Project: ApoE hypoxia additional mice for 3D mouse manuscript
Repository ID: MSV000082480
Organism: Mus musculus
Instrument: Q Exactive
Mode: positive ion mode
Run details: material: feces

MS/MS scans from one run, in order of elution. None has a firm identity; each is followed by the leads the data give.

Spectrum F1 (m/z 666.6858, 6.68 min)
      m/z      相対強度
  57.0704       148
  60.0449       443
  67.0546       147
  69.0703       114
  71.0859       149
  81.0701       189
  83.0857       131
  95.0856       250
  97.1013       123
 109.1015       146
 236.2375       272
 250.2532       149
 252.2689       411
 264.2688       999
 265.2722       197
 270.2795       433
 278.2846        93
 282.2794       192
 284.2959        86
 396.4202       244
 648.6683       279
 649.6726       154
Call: By mass alone: 109.1015 C8H13+, 97.1013 C7H13+, 95.0856 C7H11+, 83.0857 C6H11+, 81.0701 C6H9+, 71.0859 C5H11+, 69.0703 C5H9+, 67.0546 C5H7+, 60.0449 C2H6NO+, 57.0704 C4H9+. No confident formula. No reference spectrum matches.

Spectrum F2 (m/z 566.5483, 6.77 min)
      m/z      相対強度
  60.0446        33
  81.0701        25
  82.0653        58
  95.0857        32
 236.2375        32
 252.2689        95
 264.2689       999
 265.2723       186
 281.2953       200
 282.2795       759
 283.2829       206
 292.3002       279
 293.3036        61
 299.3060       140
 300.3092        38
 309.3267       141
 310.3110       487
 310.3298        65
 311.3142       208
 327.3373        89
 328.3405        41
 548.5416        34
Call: Tentatively the lipid Cer 36:1;O2 (C36H71NO3, [M+H]+). (p = 0.56).
Peak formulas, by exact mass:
  82.0653 = C5H8N+
  252.2689 = C17H34N+
  264.2689 = C18H34N+
  282.2795 = C18H36NO+
  292.3002 = C20H38N+
  310.3110 = C20H40NO+

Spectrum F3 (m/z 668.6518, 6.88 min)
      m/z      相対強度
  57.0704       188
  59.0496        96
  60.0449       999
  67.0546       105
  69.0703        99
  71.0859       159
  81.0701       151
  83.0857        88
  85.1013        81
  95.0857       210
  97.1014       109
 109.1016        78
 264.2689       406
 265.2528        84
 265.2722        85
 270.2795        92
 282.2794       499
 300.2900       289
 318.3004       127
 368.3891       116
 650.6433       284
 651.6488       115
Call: Probably Cer 42:0;O3, C42H85NO4, as [M+H]+. (p = 0.72).
Peak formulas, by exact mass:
  57.0704 = C4H9+
  59.0496 = C3H7O+
  60.0449 = C2H6NO+
  67.0546 = C5H7+
  69.0703 = C5H9+
  71.0859 = C5H11+
  81.0701 = C6H9+
  83.0857 = C6H11+
  85.1013 = C6H13+
  95.0857 = C7H11+
  97.1014 = C7H13+
  109.1016 = C8H13+
  264.2689 = C18H34N+
  265.2528 = C18H33O+
  270.2795 = C17H36NO+
  282.2794 = C18H36NO+
  300.2900 = C18H38NO2+
  318.3004 = C18H40NO3+
  368.3891 = C24H50NO+

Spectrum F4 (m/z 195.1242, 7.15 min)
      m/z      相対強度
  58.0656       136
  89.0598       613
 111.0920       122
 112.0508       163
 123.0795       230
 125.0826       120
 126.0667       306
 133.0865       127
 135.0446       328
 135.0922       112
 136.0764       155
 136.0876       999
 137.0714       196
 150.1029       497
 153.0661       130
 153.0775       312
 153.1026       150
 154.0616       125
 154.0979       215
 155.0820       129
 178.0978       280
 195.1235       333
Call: Tentative composition C9H15N4O+. This ion alone may not settle the call. (p = 0.88).
Peak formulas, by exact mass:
  58.0656 = C3H8N+
  111.0920 = C6H11N2+
  112.0508 = C4H6N3O+
  123.0795 = C6H9N3+•
  125.0826 = C5H9N4+
  126.0667 = C5H8N3O+
  135.0922 = C8H11N2+
  136.0764 = C8H10NO+
  136.0876 = C7H10N3+
  137.0714 = C7H9N2O+
  150.1029 = C8H12N3+
  153.0775 = C6H9N4O+
  153.1026 = C8H13N2O+
  154.0979 = C7H12N3O+
  178.0978 = C9H12N3O+
  195.1235 = C9H15N4O+ (precursor)

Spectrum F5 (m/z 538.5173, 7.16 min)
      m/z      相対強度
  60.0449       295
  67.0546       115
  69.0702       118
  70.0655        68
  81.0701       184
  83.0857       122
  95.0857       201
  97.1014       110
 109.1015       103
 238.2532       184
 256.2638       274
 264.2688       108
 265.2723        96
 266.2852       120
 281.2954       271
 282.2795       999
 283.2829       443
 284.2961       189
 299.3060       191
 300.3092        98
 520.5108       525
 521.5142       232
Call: Tentative composition C34H68NO3+. This ion alone may not settle the call. (p = 0.64).
Peak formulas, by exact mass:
  60.0449 = C2H6NO+
  67.0546 = C5H7+
  69.0702 = C5H9+
  70.0655 = C4H8N+
  81.0701 = C6H9+
  83.0857 = C6H11+
  95.0857 = C7H11+
  97.1014 = C7H13+
  109.1015 = C8H13+
  238.2532 = C16H32N+
  256.2638 = C16H34NO+
  264.2688 = C18H34N+
  266.2852 = C18H36N+
  282.2795 = C18H36NO+
  284.2961 = C18H38NO+
  520.5108 = C34H66NO2+

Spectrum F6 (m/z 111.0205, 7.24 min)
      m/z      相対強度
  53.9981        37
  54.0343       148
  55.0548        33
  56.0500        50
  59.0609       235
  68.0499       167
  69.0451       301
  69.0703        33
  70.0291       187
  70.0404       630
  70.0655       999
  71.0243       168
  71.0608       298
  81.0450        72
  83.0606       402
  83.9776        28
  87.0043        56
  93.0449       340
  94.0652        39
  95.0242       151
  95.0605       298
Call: By mass alone: 95.0242 C4H3N2O+, 71.0243 C2H3N2O+. No confident formula. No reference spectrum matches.

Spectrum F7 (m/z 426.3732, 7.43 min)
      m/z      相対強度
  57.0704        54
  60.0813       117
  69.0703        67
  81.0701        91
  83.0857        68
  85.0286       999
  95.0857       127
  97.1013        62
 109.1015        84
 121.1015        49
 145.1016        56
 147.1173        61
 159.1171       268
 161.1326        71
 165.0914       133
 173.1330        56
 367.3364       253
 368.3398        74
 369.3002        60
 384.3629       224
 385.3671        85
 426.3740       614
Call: Tentative composition C29H48NO+. This ion alone may not settle the call.

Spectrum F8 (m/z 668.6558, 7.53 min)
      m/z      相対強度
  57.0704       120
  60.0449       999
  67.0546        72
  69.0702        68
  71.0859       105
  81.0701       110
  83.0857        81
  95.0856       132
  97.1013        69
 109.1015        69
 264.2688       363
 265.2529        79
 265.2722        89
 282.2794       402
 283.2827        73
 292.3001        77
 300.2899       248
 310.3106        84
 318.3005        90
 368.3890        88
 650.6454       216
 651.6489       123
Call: Probably Cer 42:0;O3, C42H85NO4, as [M+H]+. (p = 0.73).
Peak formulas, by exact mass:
  57.0704 = C4H9+
  60.0449 = C2H6NO+
  67.0546 = C5H7+
  69.0702 = C5H9+
  71.0859 = C5H11+
  81.0701 = C6H9+
  83.0857 = C6H11+
  95.0856 = C7H11+
  97.1013 = C7H13+
  109.1015 = C8H13+
  264.2688 = C18H34N+
  265.2529 = C18H33O+
  282.2794 = C18H36NO+
  292.3001 = C20H38N+
  300.2899 = C18H38NO2+
  310.3106 = C20H40NO+
  318.3005 = C18H40NO3+
  368.3890 = C24H50NO+
  650.6454 = C42H84NO3+

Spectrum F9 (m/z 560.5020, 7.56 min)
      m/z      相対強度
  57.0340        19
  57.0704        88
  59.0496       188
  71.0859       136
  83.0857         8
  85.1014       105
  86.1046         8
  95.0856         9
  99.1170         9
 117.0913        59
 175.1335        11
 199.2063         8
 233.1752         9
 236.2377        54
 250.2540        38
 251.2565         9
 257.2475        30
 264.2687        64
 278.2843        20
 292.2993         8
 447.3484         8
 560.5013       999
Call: Tentative composition C34H67NNaO3+. (p = 0.71).
Peak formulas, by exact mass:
  57.0340 = C3H5O+
  57.0704 = C4H9+
  59.0496 = C3H7O+
  71.0859 = C5H11+
  83.0857 = C6H11+
  85.1014 = C6H13+
  95.0856 = C7H11+
  99.1170 = C7H15+
  117.0913 = C6H13O2+
  175.1335 = C9H19O3+
  199.2063 = C13H27O+
  236.2377 = C16H30N+
  250.2540 = C17H32N+
  257.2475 = C16H33O2+
  264.2687 = C18H34N+
  278.2843 = C19H36N+
  292.2993 = C18H39NNa+
  560.5013 = C34H67NNaO3+ (precursor)

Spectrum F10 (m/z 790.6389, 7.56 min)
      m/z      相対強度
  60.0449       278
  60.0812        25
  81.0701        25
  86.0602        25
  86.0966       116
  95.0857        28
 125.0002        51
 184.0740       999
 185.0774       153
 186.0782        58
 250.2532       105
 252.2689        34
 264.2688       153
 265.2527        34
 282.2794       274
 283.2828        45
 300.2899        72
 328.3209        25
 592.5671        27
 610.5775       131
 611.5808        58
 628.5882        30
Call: Losses from the precursor: C6H12O6 to 610.5775. By mass alone: 86.0966 C5H12N+, 60.0449 C2H6NO+. No confident formula. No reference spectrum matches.

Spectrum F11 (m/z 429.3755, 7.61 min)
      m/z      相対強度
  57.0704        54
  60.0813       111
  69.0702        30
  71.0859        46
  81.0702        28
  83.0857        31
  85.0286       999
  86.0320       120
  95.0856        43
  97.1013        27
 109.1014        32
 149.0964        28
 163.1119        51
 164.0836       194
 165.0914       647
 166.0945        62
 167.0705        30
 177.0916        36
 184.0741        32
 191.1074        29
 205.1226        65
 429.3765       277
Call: By mass alone: 163.1119 C11H15O+, 85.0286 C4H5O2+, 60.0813 C3H10N+, 57.0704 C4H9+. Commonly read as 85.0286 (the acylcarnitine marker), though other structures fit. No confident formula. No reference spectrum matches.

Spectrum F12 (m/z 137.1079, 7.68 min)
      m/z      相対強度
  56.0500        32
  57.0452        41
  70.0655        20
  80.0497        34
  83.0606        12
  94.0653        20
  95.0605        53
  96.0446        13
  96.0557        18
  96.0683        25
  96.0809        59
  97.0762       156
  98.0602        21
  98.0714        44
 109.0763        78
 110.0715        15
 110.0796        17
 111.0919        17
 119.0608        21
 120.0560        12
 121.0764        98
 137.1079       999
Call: Tentative composition C8H13N2+. (p = 0.87).
Peak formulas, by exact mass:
  56.0500 = C3H6N+
  57.0452 = C2H5N2+
  70.0655 = C4H8N+
  80.0497 = C5H6N+
  83.0606 = C4H7N2+
  94.0653 = C6H8N+
  95.0605 = C5H7N2+
  96.0809 = C6H10N+
  97.0762 = C5H9N2+
  109.0763 = C6H9N2+
  111.0919 = C6H11N2+
  121.0764 = C7H9N2+
  137.1079 = C8H13N2+ (precursor)

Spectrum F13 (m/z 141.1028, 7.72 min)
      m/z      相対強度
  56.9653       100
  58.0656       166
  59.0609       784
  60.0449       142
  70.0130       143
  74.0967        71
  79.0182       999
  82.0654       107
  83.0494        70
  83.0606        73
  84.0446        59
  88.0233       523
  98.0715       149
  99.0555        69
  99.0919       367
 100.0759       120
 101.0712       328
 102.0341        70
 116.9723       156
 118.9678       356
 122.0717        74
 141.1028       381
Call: Tentative composition C7H13N2O+.

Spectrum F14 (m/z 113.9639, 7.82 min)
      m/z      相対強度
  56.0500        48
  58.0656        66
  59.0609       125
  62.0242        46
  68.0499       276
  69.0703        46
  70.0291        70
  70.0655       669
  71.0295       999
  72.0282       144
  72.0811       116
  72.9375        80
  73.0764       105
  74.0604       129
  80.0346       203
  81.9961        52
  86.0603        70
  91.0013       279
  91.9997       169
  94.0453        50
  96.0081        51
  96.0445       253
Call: No confident formula. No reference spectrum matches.

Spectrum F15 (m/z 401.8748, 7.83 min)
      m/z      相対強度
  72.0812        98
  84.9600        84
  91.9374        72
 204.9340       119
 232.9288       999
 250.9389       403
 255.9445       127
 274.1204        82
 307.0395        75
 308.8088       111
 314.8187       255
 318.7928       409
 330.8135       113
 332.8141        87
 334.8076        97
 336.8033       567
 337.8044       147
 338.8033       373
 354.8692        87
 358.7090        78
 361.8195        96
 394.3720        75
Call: Reads as inorganic or metal-containing ion. (p = 0.65)

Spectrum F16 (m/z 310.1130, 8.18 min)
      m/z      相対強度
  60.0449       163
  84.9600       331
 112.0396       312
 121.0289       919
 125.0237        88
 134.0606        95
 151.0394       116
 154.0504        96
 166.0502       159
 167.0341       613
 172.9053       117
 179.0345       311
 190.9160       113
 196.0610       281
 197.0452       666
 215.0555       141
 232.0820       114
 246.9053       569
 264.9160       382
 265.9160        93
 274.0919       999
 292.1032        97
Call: [M+H]+ of C11H19NO9; probably N-acetylneuraminate, CC(=O)NC1C(O)CC(O)(C(=O)O)OC1C(O)C(O)CO or a near isomer. Likely class: Organooxygen compounds. (p = 0.82).
Possible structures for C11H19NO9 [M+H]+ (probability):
  0.48 N-acetylneuraminate, CC(=O)NC1C(O)CC(O)(C(=O)O)OC1C(O)C(O)CO
  0.06 Aceneuramic acid, CC(=O)NC(C(O)CC(=O)C(=O)O)C(O)C(O)C(O)CO
  0.05 CC(=O)NC1C(O)CC(O)(C(=O)O)OC(CO)C(O)C1O
  0.41 other
Peak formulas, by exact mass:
  60.0449 = C2H6NO+
  112.0396 = C5H6NO2+
  121.0289 = C7H5O2+
  125.0237 = C6H5O3+
  134.0606 = C8H8NO+
  151.0394 = C8H7O3+
  154.0504 = C7H8NO3+
  166.0502 = C8H8NO3+
  167.0341 = C8H7O4+
  179.0345 = C9H7O4+
  196.0610 = C9H10NO4+
  197.0452 = C9H9O5+
  215.0555 = C9H11O6+
  232.0820 = C9H14NO6+
  274.0919 = C11H16NO7+
  292.1032 = C11H18NO8+

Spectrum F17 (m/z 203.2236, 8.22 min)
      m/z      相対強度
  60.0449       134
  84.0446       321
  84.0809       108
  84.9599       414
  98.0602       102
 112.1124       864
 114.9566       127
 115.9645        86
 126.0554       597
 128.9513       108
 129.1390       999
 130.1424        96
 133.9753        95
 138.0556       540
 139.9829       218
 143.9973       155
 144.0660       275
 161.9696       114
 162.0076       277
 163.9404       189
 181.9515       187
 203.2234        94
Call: Likely Spermine, NCCCNCCCCNCCCN (C10H26N4, [M+H]+). Some main peaks are unassigned, so the spectrum may be mixed.

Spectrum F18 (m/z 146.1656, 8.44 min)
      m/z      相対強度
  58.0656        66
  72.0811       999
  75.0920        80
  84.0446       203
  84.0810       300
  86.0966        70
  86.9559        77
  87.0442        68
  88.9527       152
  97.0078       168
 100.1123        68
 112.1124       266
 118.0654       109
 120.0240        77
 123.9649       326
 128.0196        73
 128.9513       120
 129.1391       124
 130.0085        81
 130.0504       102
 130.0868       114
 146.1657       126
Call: Likely spermidine, NCCCCNCCCN (C7H19N3, [M+H]+). Some main peaks are unassigned, so the spectrum may be mixed.

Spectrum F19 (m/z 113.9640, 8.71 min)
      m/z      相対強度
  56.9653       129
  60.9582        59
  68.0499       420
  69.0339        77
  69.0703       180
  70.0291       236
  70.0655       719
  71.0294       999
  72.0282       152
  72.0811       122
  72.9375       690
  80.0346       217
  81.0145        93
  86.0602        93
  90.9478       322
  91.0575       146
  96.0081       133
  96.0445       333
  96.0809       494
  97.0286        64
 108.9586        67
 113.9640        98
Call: Reads as iron adduct ion (FeC2H4NO+). A better scan would help confirm this. (p = 0.95)
